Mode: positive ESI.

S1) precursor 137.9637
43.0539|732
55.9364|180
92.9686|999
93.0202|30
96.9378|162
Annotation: Likely inorganic or metal-containing ion.

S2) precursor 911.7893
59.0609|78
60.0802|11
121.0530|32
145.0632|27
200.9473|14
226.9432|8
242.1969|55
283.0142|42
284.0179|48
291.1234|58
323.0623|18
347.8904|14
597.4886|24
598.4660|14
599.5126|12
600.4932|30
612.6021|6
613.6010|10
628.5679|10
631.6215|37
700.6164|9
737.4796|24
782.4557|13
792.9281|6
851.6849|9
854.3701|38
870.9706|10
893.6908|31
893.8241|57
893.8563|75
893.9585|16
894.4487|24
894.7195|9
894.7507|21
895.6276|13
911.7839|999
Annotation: Fragments with one fitting formula: 60.0802 C3H10N+, 59.0609 C2H7N2+.

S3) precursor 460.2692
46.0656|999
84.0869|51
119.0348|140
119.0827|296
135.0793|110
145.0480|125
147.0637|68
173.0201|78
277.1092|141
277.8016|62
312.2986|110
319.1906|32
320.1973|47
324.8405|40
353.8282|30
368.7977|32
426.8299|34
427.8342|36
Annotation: Fragments with one fitting formula: 119.0348 C5H3N4+, 46.0656 C2H8N+.

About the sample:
Sample origin: Homo sapiens
Acquired on: 6545 Q-TOF LC/MS
Data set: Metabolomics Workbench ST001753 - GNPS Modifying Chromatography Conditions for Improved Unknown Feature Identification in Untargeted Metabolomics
